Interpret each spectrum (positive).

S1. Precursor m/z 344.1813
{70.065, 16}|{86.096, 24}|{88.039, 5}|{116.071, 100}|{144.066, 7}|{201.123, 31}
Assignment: Tentatively Asp-Ile-Pro, CCC(C)C(NC(=O)C(N)CC(=O)O)C(=O)N1CCCC1C(=O)O or a related isomer (C15H25N3O6, [M+H]+). Class: Carboxylic acids and derivatives. Confidence 0.56. RT 1.9 min.
Structure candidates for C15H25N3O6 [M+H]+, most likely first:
- Asp-Ile-Pro, CCC(C)C(NC(=O)C(N)CC(=O)O)C(=O)N1CCCC1C(=O)O 0.56
- Asp-Leu-Pro, CC(C)CC(NC(=O)C(N)CC(=O)O)C(=O)N1CCCC1C(=O)O 0.05
- not listed 0.39
Annotated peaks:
- 201.123 C9H17N2O3+
- 144.066 C6H10NO3+
- 116.071 C5H10NO2+
- 88.039 C3H6NO2+
- 86.096 C5H12N+
- 70.065 C4H8N+

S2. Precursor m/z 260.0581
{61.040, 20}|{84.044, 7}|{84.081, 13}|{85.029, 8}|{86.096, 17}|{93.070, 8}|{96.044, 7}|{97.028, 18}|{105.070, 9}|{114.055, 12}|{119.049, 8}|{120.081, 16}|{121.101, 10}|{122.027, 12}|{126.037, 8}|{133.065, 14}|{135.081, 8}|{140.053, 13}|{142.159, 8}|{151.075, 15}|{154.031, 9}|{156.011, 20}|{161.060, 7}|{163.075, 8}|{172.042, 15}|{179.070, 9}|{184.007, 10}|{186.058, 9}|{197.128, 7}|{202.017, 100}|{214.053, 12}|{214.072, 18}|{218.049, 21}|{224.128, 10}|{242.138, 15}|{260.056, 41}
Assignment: C10H14NO5S+; most likely C10H13NO5S as [M+H]+. No structure assigned. Class: Carboxylic acids and derivatives. Confidence 0.79. RT 2.0 min.
Annotated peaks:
- 260.056 C10H14NO5S+ (precursor)
- 218.049 C8H12NO4S+ (loss of C2H2O)
- 214.053 C9H12NO3S+ (loss of CH2O2)
- 202.017 C7H8NO4S+ (loss of C3H6O)
- 186.058 C8H12NO2S+ (loss of C2H2O3)
- 184.007 C7H6NO3S+ (loss of C3H8O2)
- 179.070 C10H11O3+ (loss of H3NO2S)
- 172.042 C7H10NO2S+ (loss of C3H4O3)
- 163.075 C10H11O2+ (loss of H3NO3S)
- 161.060 C10H9O2+ (loss of H5NO3S)
- 156.011 C6H6NO2S+
- 154.031 C7H8NOS+
- 151.075 C9H11O2+
- 140.053 C7H10NS+
- 135.081 C9H11O+
- 133.065 C9H9O+
- 126.037 C6H8NS+
- 122.027 C3H8NO2S+
- 121.101 C9H13+
- 120.081 C8H10N+
- 119.049 C8H7O+
- 114.055 C5H8NO2+
- 105.070 C8H9+
- 97.028 C5H5O2+
- 96.044 C5H6NO+
- 93.070 C7H9+
- 85.029 C4H5O2+
- 84.081 C5H10N+
- 84.044 C4H6NO+

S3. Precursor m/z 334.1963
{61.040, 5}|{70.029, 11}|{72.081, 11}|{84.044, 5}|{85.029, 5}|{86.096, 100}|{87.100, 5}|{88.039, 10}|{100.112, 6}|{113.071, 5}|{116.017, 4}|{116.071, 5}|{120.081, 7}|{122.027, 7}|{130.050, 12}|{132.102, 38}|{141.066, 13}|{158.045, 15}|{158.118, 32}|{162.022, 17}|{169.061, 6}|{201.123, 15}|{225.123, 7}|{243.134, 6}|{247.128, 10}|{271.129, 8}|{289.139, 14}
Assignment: Precursor loses C2H7N to 289.139. Small ions: 158.118 C8H16NO2+, 158.045 C6H8NO4+, 141.066 C6H9N2O2+, 132.102 C6H14NO2+, 130.050 C5H8NO3+, 120.081 C8H10N+, 113.071 C5H9N2O+, 100.112 C6H14N+, 88.039 C3H6NO2+, 86.096 C5H12N+, 85.029 C4H5O2+, 72.081 C4H10N+, 70.029 C3H4NO+. Possible markers: 86.096 (leucine or isoleucine immonium). Candidate ion formulas, none certain: C14H28N3O6+ 0.40; C16H33NO2PS+ 0.11. RT 2.0 min.

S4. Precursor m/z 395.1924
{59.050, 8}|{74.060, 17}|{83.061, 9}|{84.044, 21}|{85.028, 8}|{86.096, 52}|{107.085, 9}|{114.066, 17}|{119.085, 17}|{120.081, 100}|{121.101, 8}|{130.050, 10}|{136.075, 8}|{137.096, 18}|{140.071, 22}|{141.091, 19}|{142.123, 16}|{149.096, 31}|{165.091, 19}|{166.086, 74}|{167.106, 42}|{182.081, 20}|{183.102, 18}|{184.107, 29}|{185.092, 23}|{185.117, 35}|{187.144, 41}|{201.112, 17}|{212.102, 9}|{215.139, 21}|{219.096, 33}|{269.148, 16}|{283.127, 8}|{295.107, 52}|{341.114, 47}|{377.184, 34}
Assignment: Tentative composition C18H27N4O6+. Confidence 0.59. RT 2.0 min.
Structure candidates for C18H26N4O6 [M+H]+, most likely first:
- Thr-Gln-Phe, CC(O)C(N)C(=O)NC(CCC(N)=O)C(=O)NC(Cc1ccccc1)C(=O)O 0.15
- Gln-Thr-Phe, CC(O)C(NC(=O)C(N)CCC(N)=O)C(=O)NC(Cc1ccccc1)C(=O)O 0.11
- not listed 0.74
Annotated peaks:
- 295.107 C17H15N2O3+
- 215.139 C10H19N2O3+
- 212.102 C9H14N3O3+
- 201.112 C10H17O4+
- 187.144 C9H19N2O2+
- 185.117 C10H17O3+
- 185.092 C8H13N2O3+
- 184.107 C8H14N3O2+
- 183.102 C10H15O3+
- 182.081 C9H12NO3+
- 167.106 C10H15O2+
- 166.086 C9H12NO2+
- 165.091 C10H13O2+
- 149.096 C10H13O+
- 142.123 C8H16NO+
- 141.091 C8H13O2+
- 140.071 C7H10NO2+
- 137.096 C9H13O+
- 136.075 C8H10NO+
- 130.050 C5H8NO3+
- 121.101 C9H13+
- 120.081 C8H10N+
- 119.085 C9H11+
- 114.066 C4H8N3O+
- 107.085 C8H11+
- 86.096 C5H12N+
- 85.028 C4H5O2+
- 84.044 C4H6NO+
- 83.061 C4H7N2+
- 74.060 C3H8NO+
- 59.050 C3H7O+

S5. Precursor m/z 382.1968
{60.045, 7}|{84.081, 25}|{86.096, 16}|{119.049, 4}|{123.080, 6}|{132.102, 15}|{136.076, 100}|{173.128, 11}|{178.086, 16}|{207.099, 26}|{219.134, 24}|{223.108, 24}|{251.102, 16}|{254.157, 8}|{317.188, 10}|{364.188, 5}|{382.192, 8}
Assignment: C18H28N3O6+; most likely C18H27N3O6 as [M+H]+. No structure assigned. Confidence 0.95. RT 2.0 min.
Structure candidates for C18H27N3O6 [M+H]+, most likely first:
- Tyr-Ser-Leu, CC(C)CC(NC(=O)C(CO)NC(=O)C(N)Cc1ccc(O)cc1)C(=O)O 0.30
- Tyr-Ser-Ile, CCC(C)C(NC(=O)C(CO)NC(=O)C(N)Cc1ccc(O)cc1)C(=O)O 0.03
- not listed 0.67
Annotated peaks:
- 364.188 C18H26N3O5+ (loss of H2O)
- 251.102 C12H15N2O4+
- 223.108 C11H15N2O3+
- 219.134 C9H19N2O4+
- 178.086 C10H12NO2+
- 173.128 C8H17N2O2+
- 136.076 C8H10NO+
- 132.102 C6H14NO2+
- 123.080 C8H11O+
- 119.049 C8H7O+
- 86.096 C5H12N+
- 84.081 C5H10N+
- 60.045 C2H6NO+

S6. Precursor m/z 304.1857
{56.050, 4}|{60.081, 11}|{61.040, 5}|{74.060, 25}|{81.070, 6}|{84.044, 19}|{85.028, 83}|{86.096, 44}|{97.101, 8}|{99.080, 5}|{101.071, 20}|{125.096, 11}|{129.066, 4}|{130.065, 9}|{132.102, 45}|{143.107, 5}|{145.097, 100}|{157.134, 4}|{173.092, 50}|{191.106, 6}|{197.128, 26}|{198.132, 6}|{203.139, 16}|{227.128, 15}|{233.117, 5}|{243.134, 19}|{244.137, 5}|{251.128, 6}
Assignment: Small ions: 173.092 C7H13N2O3+, 145.097 C6H13N2O2+, 143.107 C8H15O2+, 132.102 C6H14NO2+, 130.065 C9H8N+, 125.096 C8H13O+, 101.071 C4H9N2O+, 99.080 C6H11O+, 97.101 C7H13+, 86.096 C5H12N+, 85.028 C4H5O2+, 84.044 C4H6NO+, 81.070 C6H9+, 74.060 C3H8NO+, 60.081 C3H10N+. Possible markers: 86.096 (leucine or isoleucine immonium), 85.028 (the acylcarnitine marker), 84.044 (glutamate or glutamine fragment). Candidate ion formulas, none certain: C13H26N3O5+ 0.30. RT 2.2 min.

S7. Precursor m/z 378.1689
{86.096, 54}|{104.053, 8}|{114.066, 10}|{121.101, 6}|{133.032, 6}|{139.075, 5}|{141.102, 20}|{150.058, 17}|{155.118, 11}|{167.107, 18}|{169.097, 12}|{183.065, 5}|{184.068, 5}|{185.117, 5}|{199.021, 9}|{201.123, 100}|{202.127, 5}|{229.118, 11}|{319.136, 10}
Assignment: Tentatively Asp-Leu-Met, CSCCC(NC(=O)C(CC(C)C)NC(=O)C(N)CC(=O)O)C(=O)O or a related isomer (C15H27N3O6S, [M+H]+). Class: Polypeptides. Confidence 0.52. RT 2.2 min.
Structure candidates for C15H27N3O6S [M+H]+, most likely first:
- Asp-Leu-Met, CSCCC(NC(=O)C(CC(C)C)NC(=O)C(N)CC(=O)O)C(=O)O 0.18
- Asp-Ile-Met, CCC(C)C(NC(=O)C(N)CC(=O)O)C(=O)NC(CCSC)C(=O)O 0.05
- not listed 0.77
Annotated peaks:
- 229.118 C10H17N2O4+
- 201.123 C9H17N2O3+
- 199.021 C12H7OS+
- 185.117 C10H17O3+
- 183.065 C9H11O4+
- 169.097 C8H13N2O2+
- 167.107 C10H15O2+
- 155.118 C8H15N2O+
- 150.058 C5H12NO2S+
- 141.102 C7H13N2O+
- 139.075 C8H11O2+
- 133.032 C5H9O2S+
- 121.101 C9H13+
- 114.066 C4H8N3O+
- 104.053 C4H10NS+
- 86.096 C5H12N+

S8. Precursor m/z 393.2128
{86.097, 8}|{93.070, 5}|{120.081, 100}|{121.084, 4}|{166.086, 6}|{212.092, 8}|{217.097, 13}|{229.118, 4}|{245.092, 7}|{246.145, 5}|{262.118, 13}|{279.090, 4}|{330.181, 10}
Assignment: C19H29N4O5+; most likely C19H28N4O5 as [M+H]+. No structure assigned. Class: Polypeptides. Confidence 0.97. RT 2.3 min.
Structure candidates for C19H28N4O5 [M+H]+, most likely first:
- Phe-Asn-Ile, CCC(C)C(NC(=O)C(CC(N)=O)NC(=O)C(N)Cc1ccccc1)C(=O)O 0.12
- Phe-Asn-Leu, CC(C)CC(NC(=O)C(CC(N)=O)NC(=O)C(N)Cc1ccccc1)C(=O)O 0.04
- not listed 0.84
Annotated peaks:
- 330.181 C18H24N3O3+ (loss of CH5NO2)
- 262.118 C13H16N3O3+
- 246.145 C10H20N3O4+
- 245.092 C13H13N2O3+
- 229.118 C10H17N2O4+
- 217.097 C12H13N2O2+
- 212.092 C10H14NO4+
- 166.086 C9H12NO2+
- 120.081 C8H10N+
- 93.070 C7H9+
- 86.097 C5H12N+

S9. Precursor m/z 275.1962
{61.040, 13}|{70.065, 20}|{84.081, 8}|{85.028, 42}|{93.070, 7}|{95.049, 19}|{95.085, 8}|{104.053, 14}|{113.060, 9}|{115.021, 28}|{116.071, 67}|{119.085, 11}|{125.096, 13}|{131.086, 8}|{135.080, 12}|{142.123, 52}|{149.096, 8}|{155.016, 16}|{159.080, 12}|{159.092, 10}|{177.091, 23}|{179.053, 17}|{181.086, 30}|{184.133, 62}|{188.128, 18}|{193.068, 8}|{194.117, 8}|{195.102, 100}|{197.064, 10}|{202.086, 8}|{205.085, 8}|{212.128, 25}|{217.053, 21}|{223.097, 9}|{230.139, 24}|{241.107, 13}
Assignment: Tentative composition C13H27N2O4+. Confidence 0.57. RT 2.4 min.
Annotated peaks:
- 230.139 C11H20NO4+ (loss of C2H7N)
- 212.128 C11H18NO3+ (loss of C2H9NO)
- 194.117 C11H16NO2+ (loss of C2H11NO2)
- 188.128 C9H18NO3+ (loss of C4H9NO)
- 184.133 C10H18NO2+ (loss of C3H9NO2)
- 159.092 C10H11N2+
- 149.096 C10H13O+
- 142.123 C8H16NO+
- 135.080 C9H11O+
- 131.086 C10H11+
- 125.096 C8H13O+
- 119.085 C9H11+
- 116.071 C5H10NO2+
- 113.060 C6H9O2+
- 95.085 C7H11+
- 95.049 C6H7O+
- 93.070 C7H9+
- 85.028 C4H5O2+
- 84.081 C5H10N+
- 70.065 C4H8N+

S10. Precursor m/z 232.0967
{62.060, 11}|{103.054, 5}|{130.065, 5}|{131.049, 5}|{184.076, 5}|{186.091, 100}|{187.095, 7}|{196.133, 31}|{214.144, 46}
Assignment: C13H14NO3+; most likely C13H13NO3 as [M+H]+. No structure assigned. Confidence 0.79. RT 2.6 min.
Annotated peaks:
- 186.091 C12H12NO+ (loss of CH2O2)
- 184.076 C12H10NO+ (loss of CH4O2)
- 131.049 C9H7O+
- 130.065 C9H8N+
- 103.054 C8H7+
- 62.060 C2H8NO+

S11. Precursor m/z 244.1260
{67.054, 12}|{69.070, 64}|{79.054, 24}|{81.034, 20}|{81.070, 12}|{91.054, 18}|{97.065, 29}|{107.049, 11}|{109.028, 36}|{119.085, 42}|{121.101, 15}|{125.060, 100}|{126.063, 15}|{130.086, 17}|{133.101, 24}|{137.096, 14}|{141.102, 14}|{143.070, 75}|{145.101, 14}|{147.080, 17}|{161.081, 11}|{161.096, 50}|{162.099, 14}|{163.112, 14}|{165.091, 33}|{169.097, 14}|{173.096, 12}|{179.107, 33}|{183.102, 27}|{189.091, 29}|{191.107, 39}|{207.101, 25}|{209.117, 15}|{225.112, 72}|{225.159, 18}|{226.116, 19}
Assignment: Small ions: 169.097 C8H13N2O2+, 130.086 C6H12NO2+. RT 2.6 min.

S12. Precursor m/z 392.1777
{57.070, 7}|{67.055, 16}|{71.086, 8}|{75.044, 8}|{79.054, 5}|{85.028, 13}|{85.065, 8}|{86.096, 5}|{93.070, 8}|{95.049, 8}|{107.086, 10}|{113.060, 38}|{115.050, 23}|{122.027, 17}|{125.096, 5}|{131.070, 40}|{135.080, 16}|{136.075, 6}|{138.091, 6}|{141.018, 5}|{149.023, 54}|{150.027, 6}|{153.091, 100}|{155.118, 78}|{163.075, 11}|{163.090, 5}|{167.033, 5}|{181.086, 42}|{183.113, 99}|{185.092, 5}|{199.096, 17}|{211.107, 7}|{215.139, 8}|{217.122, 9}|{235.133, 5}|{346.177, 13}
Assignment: Small ions: 155.118 C8H15N2O+, 138.091 C8H12NO+, 136.075 C8H10NO+, 135.080 C9H11O+, 131.070 C6H11O3+, 125.096 C8H13O+, 115.050 C4H7N2O2+, 113.060 C6H9O2+, 107.086 C8H11+, 95.049 C6H7O+, 93.070 C7H9+, 86.096 C5H12N+, 85.065 C5H9O+, 85.028 C4H5O2+, 79.054 C6H7+, 75.044 C3H7O2+, 71.086 C5H11+, 67.055 C5H7+, 57.070 C4H9+. RT 2.7 min.

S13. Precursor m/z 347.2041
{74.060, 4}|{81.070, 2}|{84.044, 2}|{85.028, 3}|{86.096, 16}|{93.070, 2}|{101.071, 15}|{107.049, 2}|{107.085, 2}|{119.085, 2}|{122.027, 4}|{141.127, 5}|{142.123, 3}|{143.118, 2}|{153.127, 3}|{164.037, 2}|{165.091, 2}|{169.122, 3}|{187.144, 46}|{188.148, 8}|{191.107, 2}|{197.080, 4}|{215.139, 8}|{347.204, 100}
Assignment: Small ions: 153.127 C10H17O+, 142.123 C8H16NO+, 141.127 C9H17O+, 101.071 C4H9N2O+, 86.096 C5H12N+, 85.028 C4H5O2+, 84.044 C4H6NO+, 74.060 C3H8NO+. Possible markers: 86.096 (leucine or isoleucine immonium). RT 2.9 min.

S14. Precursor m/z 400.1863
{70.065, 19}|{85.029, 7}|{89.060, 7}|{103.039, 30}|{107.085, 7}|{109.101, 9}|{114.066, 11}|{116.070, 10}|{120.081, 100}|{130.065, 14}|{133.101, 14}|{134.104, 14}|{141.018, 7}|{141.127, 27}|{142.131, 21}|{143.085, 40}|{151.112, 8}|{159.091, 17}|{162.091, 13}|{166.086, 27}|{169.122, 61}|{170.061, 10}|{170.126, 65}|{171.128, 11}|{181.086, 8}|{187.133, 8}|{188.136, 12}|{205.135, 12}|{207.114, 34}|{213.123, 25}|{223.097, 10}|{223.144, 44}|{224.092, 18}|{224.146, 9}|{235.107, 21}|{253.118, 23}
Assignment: Tentative composition C21H26N3O5+. Confidence 0.58. RT 2.9 min.
Structure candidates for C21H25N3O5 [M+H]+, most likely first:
- Ser-Phe-Phe, NC(CO)C(=O)NC(Cc1ccccc1)C(=O)NC(Cc1ccccc1)C(=O)O 0.20
- Phe-Ser-Phe, NC(Cc1ccccc1)C(=O)NC(CO)C(=O)NC(Cc1ccccc1)C(=O)O 0.12
- NCC(O)C(=O)NC(Cc1ccccc1)C(=O)NC(Cc1ccccc1)C(=O)O 0.05
- Phe-Phe-Ser, NC(Cc1ccccc1)C(=O)NC(Cc1ccccc1)C(=O)NC(CO)C(=O)O 0.05
- Ala-Tyr-Phe, CC(N)C(=O)NC(Cc1ccc(O)cc1)C(=O)NC(Cc1ccccc1)C(=O)O 0.04
- not listed 0.54
Annotated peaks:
- 253.118 C12H17N2O4+
- 235.107 C12H15N2O3+
- 224.092 C11H14NO4+
- 223.144 C12H19N2O2+
- 223.097 C12H15O4+
- 213.123 C10H17N2O3+
- 187.133 C10H19O3+
- 181.086 C10H13O3+
- 170.061 C11H8NO+
- 169.122 C10H17O2+
- 166.086 C9H12NO2+
- 162.091 C10H12NO+
- 159.091 C10H11N2+
- 151.112 C10H15O+
- 143.085 C11H11+
- 141.127 C9H17O+
- 141.018 C6H5O4+
- 133.101 C10H13+
- 130.065 C9H8N+
- 120.081 C8H10N+
- 116.070 C5H10NO2+
- 114.066 C4H8N3O+
- 109.101 C8H13+
- 107.085 C8H11+
- 103.039 C4H7O3+
- 85.029 C4H5O2+
- 70.065 C4H8N+

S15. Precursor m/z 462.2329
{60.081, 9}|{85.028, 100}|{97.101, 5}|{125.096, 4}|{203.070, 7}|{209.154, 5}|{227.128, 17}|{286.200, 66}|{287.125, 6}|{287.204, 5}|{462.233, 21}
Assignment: C21H36NO10+; most likely C21H35NO10 as [M+H]+. No structure assigned. Class: Fatty Acyls. Confidence 0.85. RT 3.0 min.
Annotated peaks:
- 462.233 C21H36NO10+ (precursor)
- 286.200 C15H28NO4+
- 227.128 C12H19O4+
- 209.154 C13H21O2+
- 203.070 C12H11O3+
- 125.096 C8H13O+
- 97.101 C7H13+
- 85.028 C4H5O2+
- 60.081 C3H10N+

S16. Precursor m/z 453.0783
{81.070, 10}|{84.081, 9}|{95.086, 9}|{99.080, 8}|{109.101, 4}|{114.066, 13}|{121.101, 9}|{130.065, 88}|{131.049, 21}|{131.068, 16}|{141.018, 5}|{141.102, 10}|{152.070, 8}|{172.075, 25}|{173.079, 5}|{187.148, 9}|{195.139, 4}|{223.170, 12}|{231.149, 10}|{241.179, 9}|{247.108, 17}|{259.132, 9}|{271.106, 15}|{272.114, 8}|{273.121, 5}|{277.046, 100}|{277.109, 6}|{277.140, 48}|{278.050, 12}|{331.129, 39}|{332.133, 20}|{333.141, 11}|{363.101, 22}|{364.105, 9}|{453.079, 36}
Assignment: The ion is C21H18NaO10+. A better scan would help confirm this. Some main peaks are unassigned, so the spectrum may be mixed. RT 3.0 min.

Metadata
Organism: Homo sapiens
MS platform: Q Exactive
Material: urine
Method: C18 RP-UHPLC, positive mode, Q Exactive
Clinical group: type 1 diabetes, overweight
Project: IIN - Seed Urine Data
